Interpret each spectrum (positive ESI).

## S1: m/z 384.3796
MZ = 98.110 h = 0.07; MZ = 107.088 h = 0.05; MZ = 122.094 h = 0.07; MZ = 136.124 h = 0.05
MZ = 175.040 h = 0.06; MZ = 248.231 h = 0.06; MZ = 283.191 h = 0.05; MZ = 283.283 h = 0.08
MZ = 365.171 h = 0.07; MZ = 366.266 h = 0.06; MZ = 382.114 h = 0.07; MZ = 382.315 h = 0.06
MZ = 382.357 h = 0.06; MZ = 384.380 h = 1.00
Tentative composition C24H50NO2+. A better scan would help confirm this. Eluted at 8.9 min.

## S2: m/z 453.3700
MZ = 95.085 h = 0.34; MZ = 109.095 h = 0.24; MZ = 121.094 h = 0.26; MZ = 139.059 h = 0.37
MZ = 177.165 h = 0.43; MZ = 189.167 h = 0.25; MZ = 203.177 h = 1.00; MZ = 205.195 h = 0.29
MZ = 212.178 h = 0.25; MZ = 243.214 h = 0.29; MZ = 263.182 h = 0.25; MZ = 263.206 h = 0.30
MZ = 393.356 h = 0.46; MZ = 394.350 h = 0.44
Tentative composition C31H49O2+. Much of the strong signal is not assigned to this ion. Eluted at 8.9 min.

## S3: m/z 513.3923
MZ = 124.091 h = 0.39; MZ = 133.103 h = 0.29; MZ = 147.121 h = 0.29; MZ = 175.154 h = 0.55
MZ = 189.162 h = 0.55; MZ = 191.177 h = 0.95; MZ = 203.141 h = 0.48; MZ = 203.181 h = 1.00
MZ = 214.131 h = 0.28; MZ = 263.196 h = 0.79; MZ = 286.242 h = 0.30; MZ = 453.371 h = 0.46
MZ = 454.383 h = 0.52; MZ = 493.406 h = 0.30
Tentative composition C33H53O4+. Much of the strong signal is not assigned to this ion. Eluted at 9.0 min.

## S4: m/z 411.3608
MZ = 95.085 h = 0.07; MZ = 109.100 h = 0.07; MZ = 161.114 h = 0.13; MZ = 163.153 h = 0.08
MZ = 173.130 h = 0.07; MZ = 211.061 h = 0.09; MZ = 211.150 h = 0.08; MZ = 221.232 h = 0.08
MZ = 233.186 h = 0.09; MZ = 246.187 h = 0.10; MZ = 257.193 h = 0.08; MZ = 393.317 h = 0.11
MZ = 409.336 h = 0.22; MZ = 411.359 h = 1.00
Tentative composition C29H47O+. This ion alone may not settle the call. Eluted at 9.0 min.

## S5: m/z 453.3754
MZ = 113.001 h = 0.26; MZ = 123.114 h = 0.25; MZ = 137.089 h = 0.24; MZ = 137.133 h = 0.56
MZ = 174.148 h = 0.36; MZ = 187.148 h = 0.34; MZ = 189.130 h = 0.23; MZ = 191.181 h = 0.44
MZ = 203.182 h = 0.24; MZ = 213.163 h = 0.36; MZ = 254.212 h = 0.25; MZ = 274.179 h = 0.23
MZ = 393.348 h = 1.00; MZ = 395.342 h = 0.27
Tentative composition C31H49O2+. A better scan would help confirm this. Eluted at 9.0 min.

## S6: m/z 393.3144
MZ = 83.085 h = 0.02 assignment = C6H11+; MZ = 133.102 h = 0.02 assignment = C10H13+; MZ = 159.113 h = 0.03; MZ = 199.105 h = 0.02
MZ = 201.156 h = 0.02; MZ = 213.134 h = 0.02; MZ = 240.152 h = 0.02; MZ = 253.166 h = 0.04
MZ = 255.215 h = 0.02; MZ = 268.182 h = 0.16; MZ = 269.189 h = 0.06 assignment = C19H25O+; MZ = 337.088 h = 0.02
MZ = 377.328 h = 0.02; MZ = 393.314 h = 1.00 assignment = C28H41O+ (precursor)
Ion C28H41O+, likely [M+H]+ of C28H40O; structure open. A better scan would help confirm this. Estimated probability 0.81. Eluted at 9.0 min.
Ranked candidates for C28H40O [M+H]+: 33% Ergosta-4,6,8(14),22-tetraen-3-one, CC(C)C(C)C=CC(C)C1CCC2=C3C=CC4=CC(=O)CCC4(C)C3CCC21C; 3% CC(C)C(C)C=CC(C)C1CCC2=C3CCC4=CC(=O)C=CC4(C)C3CCC21C; 64% other

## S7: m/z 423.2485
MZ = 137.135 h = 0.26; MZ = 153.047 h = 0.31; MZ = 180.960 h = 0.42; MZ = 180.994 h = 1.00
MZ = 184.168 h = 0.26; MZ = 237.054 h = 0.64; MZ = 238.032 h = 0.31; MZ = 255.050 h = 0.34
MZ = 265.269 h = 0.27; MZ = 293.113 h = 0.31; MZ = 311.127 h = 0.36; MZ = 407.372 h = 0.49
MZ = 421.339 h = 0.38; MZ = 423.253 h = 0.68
Ion C20H40O7P+, likely [M+H]+ of C20H39O7P; structure open. Much of the strong signal is not assigned to this ion. Eluted at 9.0 min.

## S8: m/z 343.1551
MZ = 97.092 h = 0.09; MZ = 105.034 h = 0.19 assignment = C7H5O+ benzoyl; MZ = 109.089 h = 0.13; MZ = 163.023 h = 0.17
MZ = 163.073 h = 1.00 assignment = C10H11O2+ (*CC(C)OC(=O)c1ccccc1); MZ = 266.113 h = 0.10; MZ = 281.140 h = 0.10; MZ = 301.149 h = 0.10
MZ = 341.140 h = 0.11; MZ = 341.256 h = 0.08; MZ = 341.303 h = 0.08; MZ = 341.356 h = 0.10
Likely Di(propylene glycol) dibenzoate, CC(COCC(C)OC(=O)c1ccccc1)OC(=O)c1ccccc1 (C20H22O5, [M+H]+). A better scan would help confirm this. Estimated probability 0.75. Eluted at 9.1 min.
Ranked candidates for C20H22O5 [M+H]+: 75% Di(propylene glycol) dibenzoate, CC(COCC(C)OC(=O)c1ccccc1)OC(=O)c1ccccc1; 4% 2-(2-benzoyloxypropoxy)propyl benzoate, CC(COC(=O)c1ccccc1)OCC(C)OC(=O)c1ccccc1; 21% other

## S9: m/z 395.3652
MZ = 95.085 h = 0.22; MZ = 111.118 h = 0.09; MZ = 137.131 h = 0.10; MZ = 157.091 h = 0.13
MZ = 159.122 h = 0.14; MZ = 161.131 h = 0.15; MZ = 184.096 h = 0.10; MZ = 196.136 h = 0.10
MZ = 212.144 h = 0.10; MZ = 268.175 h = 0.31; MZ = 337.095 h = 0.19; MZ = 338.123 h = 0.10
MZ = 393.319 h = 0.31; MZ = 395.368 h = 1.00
Tentative composition C29H47+. A better scan would help confirm this. Eluted at 9.1 min.

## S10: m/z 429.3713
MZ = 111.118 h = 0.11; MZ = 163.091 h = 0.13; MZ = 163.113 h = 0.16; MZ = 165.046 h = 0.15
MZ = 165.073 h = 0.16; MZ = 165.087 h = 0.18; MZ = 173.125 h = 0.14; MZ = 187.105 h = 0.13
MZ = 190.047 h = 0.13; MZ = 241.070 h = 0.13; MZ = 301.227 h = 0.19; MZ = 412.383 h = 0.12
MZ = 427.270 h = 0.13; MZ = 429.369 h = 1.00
Tentative composition C29H49O2+. A better scan would help confirm this. Much of the strong signal is not assigned to this ion. Eluted at 9.1 min.

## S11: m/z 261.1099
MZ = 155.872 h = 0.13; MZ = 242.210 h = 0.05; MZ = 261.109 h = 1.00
Tentative composition C15H17O4+. A better scan would help confirm this. Eluted at 9.1 min.

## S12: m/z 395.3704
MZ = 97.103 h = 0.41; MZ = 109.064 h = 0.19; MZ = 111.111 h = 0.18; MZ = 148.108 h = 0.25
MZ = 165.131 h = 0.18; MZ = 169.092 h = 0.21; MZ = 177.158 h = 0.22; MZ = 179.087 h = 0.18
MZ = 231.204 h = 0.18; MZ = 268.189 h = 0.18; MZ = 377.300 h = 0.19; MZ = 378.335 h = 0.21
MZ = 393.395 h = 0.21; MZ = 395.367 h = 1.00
Tentative composition C29H47+. A better scan would help confirm this. Much of the strong signal is not assigned to this ion. Eluted at 9.2 min.

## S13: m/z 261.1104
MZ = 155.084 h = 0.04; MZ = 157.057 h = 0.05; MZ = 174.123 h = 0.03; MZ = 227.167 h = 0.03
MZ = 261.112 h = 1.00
Tentative composition C15H17O4+. A better scan would help confirm this. Eluted at 9.2 min.

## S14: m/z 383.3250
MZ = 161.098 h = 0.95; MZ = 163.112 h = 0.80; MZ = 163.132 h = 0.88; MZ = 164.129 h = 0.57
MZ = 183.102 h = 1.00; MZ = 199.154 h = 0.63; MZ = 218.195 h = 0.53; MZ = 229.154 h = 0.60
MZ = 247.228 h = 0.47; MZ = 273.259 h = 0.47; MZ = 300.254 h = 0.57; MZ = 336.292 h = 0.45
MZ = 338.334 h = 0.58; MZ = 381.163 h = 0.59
Small ions: 163.132 C8H19O3+. Formula candidates: C22H43N2O3+, score 0.46. Eluted at 9.2 min.

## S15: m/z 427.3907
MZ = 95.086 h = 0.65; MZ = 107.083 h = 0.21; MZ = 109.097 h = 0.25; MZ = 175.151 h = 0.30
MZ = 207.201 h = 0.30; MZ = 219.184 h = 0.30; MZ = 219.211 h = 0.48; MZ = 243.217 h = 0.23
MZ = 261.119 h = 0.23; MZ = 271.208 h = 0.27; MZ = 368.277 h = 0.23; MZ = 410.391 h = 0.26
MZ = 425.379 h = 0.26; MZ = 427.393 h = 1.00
Tentative composition C30H51O+. Eluted at 9.2 min.

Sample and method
Source given for the study: environmental samples
Acquired on: maXis
Run details: setting: temperate forest facility; method: reverse phase C18, positive ESI, maXis II; material: soil swab near human cadaver; treatment: cadaver decomposition
Data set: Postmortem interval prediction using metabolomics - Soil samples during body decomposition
